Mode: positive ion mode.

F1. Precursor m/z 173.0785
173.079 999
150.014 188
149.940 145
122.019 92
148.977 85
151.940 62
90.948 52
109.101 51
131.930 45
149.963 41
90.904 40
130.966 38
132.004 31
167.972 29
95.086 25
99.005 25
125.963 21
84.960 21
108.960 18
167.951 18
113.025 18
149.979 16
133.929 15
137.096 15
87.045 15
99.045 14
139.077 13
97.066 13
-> Tentative composition C6H14NaO4+. The call may need more than this one scan. Elutes at 1.6 min.

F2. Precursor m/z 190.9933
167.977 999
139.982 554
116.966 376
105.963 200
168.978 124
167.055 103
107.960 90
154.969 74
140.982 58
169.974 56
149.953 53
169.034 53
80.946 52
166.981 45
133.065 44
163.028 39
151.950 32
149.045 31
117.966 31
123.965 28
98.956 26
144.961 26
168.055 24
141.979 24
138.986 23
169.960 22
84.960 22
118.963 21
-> Likely inorganic or metal-containing ion. Elutes at 1.6 min.

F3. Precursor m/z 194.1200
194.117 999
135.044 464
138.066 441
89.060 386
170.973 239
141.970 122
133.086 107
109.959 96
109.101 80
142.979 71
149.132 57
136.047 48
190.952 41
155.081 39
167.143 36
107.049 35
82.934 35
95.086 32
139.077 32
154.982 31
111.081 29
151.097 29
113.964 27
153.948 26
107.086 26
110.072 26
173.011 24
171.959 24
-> The ion is C11H16NO2+. Elutes at 1.7 min.

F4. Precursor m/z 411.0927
411.093 999 C22H20ClN2O2S+ (precursor)
301.147 64 C21H19NO+•
355.232 24
313.076 17
-> Tentative composition C22H20ClN2O2S+. Elutes at 1.7 min.

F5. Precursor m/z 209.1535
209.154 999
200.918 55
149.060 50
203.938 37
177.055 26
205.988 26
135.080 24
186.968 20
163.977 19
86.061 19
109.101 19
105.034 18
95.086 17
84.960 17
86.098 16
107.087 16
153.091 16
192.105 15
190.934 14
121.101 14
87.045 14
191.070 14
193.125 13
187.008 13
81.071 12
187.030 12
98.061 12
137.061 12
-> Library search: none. No formula scored well. Neutral losses: C4H8 to 153.091. By mass alone: 121.101 C9H13+, 109.101 C8H13+, 95.086 C7H11+, 81.071 C6H9+. Elutes at 1.7 min.

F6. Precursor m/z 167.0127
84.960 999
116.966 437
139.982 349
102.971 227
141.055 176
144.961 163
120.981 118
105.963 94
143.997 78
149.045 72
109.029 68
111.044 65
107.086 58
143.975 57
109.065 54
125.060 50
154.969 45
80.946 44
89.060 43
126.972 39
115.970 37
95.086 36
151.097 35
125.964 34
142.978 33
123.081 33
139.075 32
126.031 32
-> Likely inorganic or metal-containing ion. Elutes at 1.7 min.

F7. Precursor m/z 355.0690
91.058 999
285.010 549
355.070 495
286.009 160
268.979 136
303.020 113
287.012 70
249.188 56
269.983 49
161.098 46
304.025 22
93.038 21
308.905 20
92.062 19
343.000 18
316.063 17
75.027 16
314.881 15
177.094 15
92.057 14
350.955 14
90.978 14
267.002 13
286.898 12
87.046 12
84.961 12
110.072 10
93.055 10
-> Likely siloxane background ion. Elutes at 1.7 min.

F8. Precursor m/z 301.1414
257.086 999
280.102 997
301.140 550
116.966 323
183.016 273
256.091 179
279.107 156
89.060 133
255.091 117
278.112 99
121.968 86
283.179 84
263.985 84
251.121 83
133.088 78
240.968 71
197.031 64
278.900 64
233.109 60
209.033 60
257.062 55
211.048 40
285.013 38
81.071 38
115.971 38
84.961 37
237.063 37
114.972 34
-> The ion is C16H22NaO4+. Another ion of the same compound would help confirm this. Some main peaks are unassigned, so the spectrum may be mixed. Elutes at 1.7 min.

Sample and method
Acquired on: Q Exactive
Run type: blank
Title: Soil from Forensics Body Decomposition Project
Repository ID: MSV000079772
